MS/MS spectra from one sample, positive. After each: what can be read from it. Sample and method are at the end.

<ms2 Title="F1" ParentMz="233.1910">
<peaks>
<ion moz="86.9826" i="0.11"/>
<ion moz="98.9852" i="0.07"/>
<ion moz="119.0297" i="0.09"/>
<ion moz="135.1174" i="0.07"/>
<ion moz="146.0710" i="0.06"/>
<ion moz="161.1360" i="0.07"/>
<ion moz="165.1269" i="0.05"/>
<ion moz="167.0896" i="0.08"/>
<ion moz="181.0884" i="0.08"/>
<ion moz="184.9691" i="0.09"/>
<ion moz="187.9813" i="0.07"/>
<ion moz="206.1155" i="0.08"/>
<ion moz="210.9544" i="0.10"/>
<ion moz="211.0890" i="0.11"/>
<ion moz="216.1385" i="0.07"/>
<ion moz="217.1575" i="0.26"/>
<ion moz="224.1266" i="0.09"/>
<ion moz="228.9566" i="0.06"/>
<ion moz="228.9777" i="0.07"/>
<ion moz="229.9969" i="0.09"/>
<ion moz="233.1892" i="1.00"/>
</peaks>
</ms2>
Ion formula probably C16H25O+. A better scan would help confirm this. It comes off at 5.3 min.

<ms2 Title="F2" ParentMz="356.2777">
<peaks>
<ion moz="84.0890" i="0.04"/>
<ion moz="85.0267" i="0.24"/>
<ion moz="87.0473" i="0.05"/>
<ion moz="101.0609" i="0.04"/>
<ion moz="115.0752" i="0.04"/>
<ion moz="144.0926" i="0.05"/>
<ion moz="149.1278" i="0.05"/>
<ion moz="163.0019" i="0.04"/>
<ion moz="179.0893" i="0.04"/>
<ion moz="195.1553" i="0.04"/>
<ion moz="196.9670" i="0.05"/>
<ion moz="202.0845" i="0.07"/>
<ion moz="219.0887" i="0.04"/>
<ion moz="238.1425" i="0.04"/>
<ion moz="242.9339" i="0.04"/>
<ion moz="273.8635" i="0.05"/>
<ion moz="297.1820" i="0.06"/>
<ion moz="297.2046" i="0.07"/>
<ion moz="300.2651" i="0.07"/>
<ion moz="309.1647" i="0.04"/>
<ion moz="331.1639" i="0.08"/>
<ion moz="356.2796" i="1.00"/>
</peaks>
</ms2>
Ion formula probably C20H38NO4+. A better scan would help confirm this. It comes off at 5.0 min.

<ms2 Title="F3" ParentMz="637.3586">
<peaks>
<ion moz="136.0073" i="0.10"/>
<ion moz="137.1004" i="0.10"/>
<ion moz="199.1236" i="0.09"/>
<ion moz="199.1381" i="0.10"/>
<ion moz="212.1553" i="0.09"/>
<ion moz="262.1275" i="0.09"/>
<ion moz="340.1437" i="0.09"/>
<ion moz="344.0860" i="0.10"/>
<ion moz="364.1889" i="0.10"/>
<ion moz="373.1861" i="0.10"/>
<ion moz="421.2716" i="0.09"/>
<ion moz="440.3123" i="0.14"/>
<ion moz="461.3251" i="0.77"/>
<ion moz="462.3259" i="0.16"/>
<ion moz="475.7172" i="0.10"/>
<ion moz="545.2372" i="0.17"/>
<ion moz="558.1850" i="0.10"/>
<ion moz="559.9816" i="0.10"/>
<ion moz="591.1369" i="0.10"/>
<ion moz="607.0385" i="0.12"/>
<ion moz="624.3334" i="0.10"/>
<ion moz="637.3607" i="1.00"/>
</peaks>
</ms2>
Ion formula probably C32H54NaO11+. A better scan would help confirm this. It comes off at 4.1 min.

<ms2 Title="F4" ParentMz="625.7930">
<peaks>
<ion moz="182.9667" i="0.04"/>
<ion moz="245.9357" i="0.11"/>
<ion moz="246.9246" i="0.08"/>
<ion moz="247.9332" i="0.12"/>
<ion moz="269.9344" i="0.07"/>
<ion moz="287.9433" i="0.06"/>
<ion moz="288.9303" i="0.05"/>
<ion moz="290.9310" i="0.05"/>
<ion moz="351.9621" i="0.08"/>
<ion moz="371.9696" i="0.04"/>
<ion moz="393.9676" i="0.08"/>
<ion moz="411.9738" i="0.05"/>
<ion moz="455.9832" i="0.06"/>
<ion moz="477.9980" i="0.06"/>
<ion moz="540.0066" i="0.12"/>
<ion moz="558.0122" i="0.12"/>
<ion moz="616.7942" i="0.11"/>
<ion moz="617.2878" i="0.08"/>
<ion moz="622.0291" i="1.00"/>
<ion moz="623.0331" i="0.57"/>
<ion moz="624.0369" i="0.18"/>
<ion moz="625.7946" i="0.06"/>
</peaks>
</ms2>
Reads as inorganic or metal-containing ion. A better scan would help confirm this. (p = 0.51). It comes off at 2.8 min.

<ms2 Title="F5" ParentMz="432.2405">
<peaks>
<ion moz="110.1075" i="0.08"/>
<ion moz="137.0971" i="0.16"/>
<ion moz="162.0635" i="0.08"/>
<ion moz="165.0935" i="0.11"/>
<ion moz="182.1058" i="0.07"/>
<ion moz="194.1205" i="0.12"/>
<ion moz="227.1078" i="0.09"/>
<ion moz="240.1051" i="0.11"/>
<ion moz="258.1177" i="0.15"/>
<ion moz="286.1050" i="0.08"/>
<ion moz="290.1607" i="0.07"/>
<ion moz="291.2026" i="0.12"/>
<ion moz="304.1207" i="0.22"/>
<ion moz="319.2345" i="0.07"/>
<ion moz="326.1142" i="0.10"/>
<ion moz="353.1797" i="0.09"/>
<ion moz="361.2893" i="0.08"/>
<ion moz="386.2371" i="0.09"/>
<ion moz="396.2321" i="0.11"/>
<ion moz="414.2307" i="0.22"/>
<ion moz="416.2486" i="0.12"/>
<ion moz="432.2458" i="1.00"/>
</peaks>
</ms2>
Neutral losses: H2O to 414.2307, CH2O2 to 386.2371. By mass alone: 137.0971 C9H13O+. It comes off at 3.8 min.

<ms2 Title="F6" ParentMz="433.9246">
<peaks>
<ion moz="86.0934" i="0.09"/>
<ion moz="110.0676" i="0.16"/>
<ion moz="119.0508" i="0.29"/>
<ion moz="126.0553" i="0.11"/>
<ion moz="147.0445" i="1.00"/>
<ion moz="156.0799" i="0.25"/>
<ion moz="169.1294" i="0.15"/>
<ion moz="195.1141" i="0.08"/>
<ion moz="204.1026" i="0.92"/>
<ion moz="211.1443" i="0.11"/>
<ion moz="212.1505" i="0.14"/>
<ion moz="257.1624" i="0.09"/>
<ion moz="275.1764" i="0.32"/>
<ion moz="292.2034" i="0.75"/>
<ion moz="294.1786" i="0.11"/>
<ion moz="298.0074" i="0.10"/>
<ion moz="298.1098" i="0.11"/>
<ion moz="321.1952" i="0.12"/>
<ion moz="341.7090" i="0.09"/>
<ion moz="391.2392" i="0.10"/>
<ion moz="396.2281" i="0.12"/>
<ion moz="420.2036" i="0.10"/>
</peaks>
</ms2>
Unassigned. It comes off at 2.7 min.

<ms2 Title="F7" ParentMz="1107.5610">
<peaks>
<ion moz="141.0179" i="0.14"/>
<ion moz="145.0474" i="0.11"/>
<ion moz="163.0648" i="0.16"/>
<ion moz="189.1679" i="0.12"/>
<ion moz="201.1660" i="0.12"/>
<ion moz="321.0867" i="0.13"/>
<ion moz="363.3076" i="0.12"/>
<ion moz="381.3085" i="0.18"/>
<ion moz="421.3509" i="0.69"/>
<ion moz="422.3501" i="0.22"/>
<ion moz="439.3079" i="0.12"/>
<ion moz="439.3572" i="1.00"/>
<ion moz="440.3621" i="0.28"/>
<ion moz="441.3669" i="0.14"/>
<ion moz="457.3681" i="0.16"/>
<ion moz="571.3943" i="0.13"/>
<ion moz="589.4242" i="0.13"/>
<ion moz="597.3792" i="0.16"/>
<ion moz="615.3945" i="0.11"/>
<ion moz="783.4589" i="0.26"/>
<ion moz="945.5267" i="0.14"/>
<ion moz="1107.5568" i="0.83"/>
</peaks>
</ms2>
Tentatively CC1(C)CC2C3=CCC4C5(C)CCC(OC6OC(C(=O)O)C(O)C(O)C6OC6OC(CO)C(O)C(O)C6OC6OC(CO)C(O)C(O)C6O)C(C)(CO)C5CCC4(C)C3(C)CCC2(C)C(OC2OCC(O)C(O)C2O)C1O or a related isomer (C53H86O24, [M+H]+). (p = 0.52). It comes off at 3.7 min.
Fragment ions: 141.0179 C6H5O4+; 363.3076 C27H39+; 421.3509 C23H49O6+; 439.3079 C25H43O6+; 439.3572 C30H47O2+; 457.3681 C30H49O3+; 1107.5568 C53H87O24+ (precursor)
Ranked candidates for C53H86O24 [M+H]+: 0.12 CC1(C)CC2C3=CCC4C5(C)CCC(OC6OC(C(=O)O)C(O)C(O)C6OC6OC(CO)C(O)C(O)C6OC6OC(CO)C(O)C(O)C6O)C(C)(CO)C5CCC4(C)C3(C)CCC2(C)C(OC2OCC(O)C(O)C2O)C1O; 0.09 Soyasaponin A2, CC1(C)CC2C3=CCC4C5(C)CCC(OC6OC(C(=O)O)C(O)C(O)C6OC6OC(CO)C(O)C(O)C6O)C(C)(CO)C5CCC4(C)C3(C)CCC2(C)C(OC2OCC(O)C(OC3OC(CO)C(O)C(O)C3O)C2O)C1O; 0.05 CC1(C)CC2C3=CCC4C5(C)CCC(OC6OC(C(=O)O)C(O)C(O)C6OC6OC(CO)C(O)C(O)C6O)C(C)(CO)C5CCC4(C)C3(C)CCC2(C)C(OC2OCC(O)C(O)C2OC2OC(CO)C(O)C(O)C2O)C1O; 0.74 none of these

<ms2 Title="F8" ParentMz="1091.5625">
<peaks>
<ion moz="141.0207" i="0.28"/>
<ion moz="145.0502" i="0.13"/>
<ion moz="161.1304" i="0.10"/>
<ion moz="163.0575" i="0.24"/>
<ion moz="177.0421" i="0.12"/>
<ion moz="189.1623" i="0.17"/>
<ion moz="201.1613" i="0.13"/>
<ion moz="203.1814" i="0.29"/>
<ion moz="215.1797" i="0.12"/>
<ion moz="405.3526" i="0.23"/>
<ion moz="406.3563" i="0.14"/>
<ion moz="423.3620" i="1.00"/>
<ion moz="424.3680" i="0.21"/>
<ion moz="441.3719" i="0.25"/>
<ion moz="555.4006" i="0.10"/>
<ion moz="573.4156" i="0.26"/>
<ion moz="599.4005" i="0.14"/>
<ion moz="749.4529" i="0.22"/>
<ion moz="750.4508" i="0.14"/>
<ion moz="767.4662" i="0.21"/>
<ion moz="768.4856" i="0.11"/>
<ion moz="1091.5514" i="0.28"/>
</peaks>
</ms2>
[M+H]+ of C53H86O23; probably CC1(C)CC2C3=CCC4C5(C)CCC(OC6OC(C(=O)O)C(O)C(O)C6OC6OC(CO)C(O)C(O)C6OC6OC(CO)C(O)C(O)C6O)C(C)(CO)C5CCC4(C)C3(C)CCC2(C)CC1OC1OCC(O)C(O)C1O or a near isomer. Class: Prenol lipids. (p = 0.74). It comes off at 3.8 min.
Fragment ions: 145.0502 C6H9O4+; 203.1814 C15H23+; 215.1797 C16H23+; 405.3526 C30H45+; 423.3620 C30H47O+; 441.3719 C30H49O2+; 767.4662 C34H71O18+
Ranked candidates for C53H86O23 [M+H]+: 0.23 CC1(C)CC2C3=CCC4C5(C)CCC(OC6OC(C(=O)O)C(O)C(O)C6OC6OC(CO)C(O)C(O)C6OC6OC(CO)C(O)C(O)C6O)C(C)(CO)C5CCC4(C)C3(C)CCC2(C)CC1OC1OCC(O)C(O)C1O; 0.08 Kudzusaponin SA3, CC1OC(OC2C(OC3C(OC4CCC5(C)C(CCC6(C)C5CC=C5C7CC(C)(C)C(O)C(OC8OCC(O)C(O)C8O)C7(C)CCC56C)C4(C)CO)OC(C(=O)O)C(O)C3O)OC(CO)C(O)C2O)C(O)C(O)C1O; 0.69 none of these

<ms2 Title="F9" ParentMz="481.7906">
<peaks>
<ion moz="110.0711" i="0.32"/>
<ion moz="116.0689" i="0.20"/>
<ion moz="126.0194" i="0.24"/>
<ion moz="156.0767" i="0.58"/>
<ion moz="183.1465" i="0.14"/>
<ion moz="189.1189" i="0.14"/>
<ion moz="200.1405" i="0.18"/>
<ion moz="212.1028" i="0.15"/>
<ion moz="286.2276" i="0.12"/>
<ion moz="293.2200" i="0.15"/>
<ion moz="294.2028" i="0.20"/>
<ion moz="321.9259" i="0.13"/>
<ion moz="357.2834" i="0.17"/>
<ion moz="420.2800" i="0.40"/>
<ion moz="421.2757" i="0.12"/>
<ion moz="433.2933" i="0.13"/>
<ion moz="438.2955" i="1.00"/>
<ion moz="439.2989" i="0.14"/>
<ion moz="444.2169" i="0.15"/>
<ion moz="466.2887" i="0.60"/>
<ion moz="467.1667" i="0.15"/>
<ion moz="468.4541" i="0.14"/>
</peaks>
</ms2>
By mass alone: 156.0767 C6H10N3O2+, 126.0194 C5H4NO3+, 110.0711 C5H8N3+. It comes off at 3.3 min.

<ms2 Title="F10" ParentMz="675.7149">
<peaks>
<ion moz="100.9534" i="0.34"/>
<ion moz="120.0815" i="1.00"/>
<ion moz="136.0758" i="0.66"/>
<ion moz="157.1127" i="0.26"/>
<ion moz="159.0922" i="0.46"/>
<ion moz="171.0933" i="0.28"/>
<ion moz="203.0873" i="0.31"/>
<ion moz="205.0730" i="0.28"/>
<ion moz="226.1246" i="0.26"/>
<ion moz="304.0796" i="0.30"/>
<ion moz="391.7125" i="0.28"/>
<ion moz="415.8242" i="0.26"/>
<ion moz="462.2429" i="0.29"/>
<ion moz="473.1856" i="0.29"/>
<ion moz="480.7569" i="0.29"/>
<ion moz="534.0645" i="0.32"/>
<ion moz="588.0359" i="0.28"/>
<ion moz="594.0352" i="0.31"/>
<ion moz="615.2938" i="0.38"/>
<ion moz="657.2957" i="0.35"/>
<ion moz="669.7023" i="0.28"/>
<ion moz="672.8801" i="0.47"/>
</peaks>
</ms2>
By mass alone: 159.0922 C10H11N2+, 120.0815 C8H10N+. It comes off at 3.4 min.

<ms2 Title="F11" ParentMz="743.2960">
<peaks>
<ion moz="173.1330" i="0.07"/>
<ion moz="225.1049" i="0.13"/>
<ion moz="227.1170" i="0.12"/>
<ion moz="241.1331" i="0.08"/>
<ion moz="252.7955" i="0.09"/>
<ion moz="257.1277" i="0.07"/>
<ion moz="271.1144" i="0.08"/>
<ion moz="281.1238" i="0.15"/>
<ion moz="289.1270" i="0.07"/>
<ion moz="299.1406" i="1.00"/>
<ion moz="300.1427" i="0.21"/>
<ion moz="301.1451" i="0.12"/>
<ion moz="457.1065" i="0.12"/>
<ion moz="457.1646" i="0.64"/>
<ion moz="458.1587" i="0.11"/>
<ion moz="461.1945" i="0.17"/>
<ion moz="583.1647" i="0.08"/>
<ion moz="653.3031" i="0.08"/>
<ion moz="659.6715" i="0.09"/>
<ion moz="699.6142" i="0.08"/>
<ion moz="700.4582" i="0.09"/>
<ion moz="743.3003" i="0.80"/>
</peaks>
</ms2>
Ion formula probably C39H43N4O11+. A better scan would help confirm this. (p = 0.73). It comes off at 4.9 min.
Fragment ions: 173.1330 C13H17+; 227.1170 C14H15N2O+; 241.1331 C15H17N2O+; 257.1277 C15H17N2O2+; 299.1406 C17H19N2O3+; 457.1065 C25H17N2O7+; 653.3031 C37H41N4O7+ (C2H2O4 lost); 743.3003 C39H43N4O11+ (precursor)

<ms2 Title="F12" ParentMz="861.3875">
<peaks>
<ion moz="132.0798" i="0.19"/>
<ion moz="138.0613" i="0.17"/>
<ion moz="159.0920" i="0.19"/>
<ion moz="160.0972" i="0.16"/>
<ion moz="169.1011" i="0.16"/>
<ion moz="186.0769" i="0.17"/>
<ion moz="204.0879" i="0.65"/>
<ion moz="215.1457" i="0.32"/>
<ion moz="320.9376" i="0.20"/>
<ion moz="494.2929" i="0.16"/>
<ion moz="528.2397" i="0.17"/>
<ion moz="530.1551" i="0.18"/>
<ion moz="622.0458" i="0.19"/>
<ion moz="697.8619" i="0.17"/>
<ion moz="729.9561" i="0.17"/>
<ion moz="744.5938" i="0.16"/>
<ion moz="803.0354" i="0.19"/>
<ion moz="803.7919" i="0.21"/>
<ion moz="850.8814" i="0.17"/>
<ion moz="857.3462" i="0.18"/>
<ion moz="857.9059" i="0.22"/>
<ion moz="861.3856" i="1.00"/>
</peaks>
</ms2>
By mass alone: 169.1011 C13H13+, 159.0920 C10H11N2+. It comes off at 3.2 min.

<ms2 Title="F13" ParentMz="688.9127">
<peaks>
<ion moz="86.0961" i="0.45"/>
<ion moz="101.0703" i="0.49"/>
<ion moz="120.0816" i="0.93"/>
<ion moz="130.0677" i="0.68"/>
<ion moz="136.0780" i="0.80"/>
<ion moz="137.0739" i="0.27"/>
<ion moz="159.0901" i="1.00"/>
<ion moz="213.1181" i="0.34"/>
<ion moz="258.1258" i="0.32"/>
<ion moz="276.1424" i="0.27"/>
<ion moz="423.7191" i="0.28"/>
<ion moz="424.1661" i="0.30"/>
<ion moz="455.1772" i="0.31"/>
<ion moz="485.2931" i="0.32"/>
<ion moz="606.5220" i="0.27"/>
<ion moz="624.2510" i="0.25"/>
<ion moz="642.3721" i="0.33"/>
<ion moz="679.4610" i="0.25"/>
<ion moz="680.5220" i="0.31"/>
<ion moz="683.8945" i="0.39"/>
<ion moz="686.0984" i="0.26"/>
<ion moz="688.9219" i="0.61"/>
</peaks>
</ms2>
By mass alone: 120.0816 C8H10N+, 101.0703 C4H9N2O+, 86.0961 C5H12N+. It comes off at 3.2 min.

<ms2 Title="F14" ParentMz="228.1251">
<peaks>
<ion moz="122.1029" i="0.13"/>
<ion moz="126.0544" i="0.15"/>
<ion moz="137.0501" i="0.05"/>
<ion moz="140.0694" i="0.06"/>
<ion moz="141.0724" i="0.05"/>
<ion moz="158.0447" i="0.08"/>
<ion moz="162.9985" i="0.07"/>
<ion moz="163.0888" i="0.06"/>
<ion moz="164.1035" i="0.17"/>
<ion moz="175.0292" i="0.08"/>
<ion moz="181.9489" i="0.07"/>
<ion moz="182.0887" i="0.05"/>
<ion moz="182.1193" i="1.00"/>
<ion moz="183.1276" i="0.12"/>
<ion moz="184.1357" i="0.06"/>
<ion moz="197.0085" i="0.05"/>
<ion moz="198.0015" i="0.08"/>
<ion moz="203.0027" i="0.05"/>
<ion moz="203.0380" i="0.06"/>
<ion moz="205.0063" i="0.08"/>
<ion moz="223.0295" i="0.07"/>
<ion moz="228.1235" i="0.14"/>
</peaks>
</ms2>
Ion C11H18NO4+, likely [M+H]+ of C11H17NO4; structure open. Class: Carboxylic acids and derivatives. A better scan would help confirm this. (p = 0.90). It comes off at 3.0 min.
Fragment ions: 126.0544 C6H8NO2+; 158.0447 C6H8NO4+ (C5H10 lost); 182.1193 C10H16NO2+ (CH2O2 lost); 228.1235 C11H18NO4+ (precursor)
Ranked candidates for C11H17NO4 [M+H]+: 0.13 2-(2,6-dioxopiperidin-1-yl)-4-methylpentanoic acid, CC(C)CC(C(=O)O)N1C(=O)CCCC1=O; 0.12 2-(2,6-dioxopiperidin-1-yl)-3-methylpentanoic acid, CCC(C)C(C(=O)O)N1C(=O)CCCC1=O; 0.07 2-(2,6-dioxopiperidin-1-yl)hexanoic acid, CCCCC(C(=O)O)N1C(=O)CCCC1=O; 0.68 none of these

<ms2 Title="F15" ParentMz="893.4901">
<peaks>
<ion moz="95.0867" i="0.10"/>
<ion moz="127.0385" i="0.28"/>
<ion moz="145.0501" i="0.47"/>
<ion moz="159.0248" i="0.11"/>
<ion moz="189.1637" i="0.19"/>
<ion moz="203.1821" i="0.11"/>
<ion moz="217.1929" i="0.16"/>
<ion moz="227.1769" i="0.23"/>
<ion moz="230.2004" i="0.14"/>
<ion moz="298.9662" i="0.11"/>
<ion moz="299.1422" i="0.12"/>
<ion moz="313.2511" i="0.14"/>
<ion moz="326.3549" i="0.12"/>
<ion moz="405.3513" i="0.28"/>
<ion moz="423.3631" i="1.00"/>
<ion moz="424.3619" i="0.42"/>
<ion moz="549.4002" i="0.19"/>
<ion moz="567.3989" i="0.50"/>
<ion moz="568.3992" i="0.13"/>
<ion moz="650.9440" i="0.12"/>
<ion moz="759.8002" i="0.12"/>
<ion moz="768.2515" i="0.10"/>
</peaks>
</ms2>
Ion formula probably C47H73O16+. (p = 0.87). It comes off at 5.1 min.
Fragment ions: 95.0867 C7H11+; 127.0385 C6H7O3+; 145.0501 C6H9O4+; 189.1637 C14H21+; 299.1422 C22H19O+; 405.3513 C30H45+; 423.3631 C30H47O+; 549.4002 C29H57O9+; 568.3992 C32H56O8+•
Ranked candidates for C47H72O16 [M+H]+: 0.30 Soyasaponin gamma-A, CC1=C(O)C(=O)CC(OC2CC(C)(C)CC3C4=CCC5C6(C)CCC(OC7OC(C(=O)O)C(O)C(O)C7OC7OCC(O)C(O)C7O)C(C)(CO)C6CCC5(C)C4(C)CCC23C)O1; 0.70 none of these

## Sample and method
Species: Homo sapiens
MS platform: impact
Study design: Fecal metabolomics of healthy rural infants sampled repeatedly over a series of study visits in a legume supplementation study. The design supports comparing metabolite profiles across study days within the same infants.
Extract: ethanol-water (9:1)
Clinical group: healthy
Time: day 2
Material: feces
Method: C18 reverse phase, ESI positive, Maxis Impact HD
Dataset: Malawi Legume Study
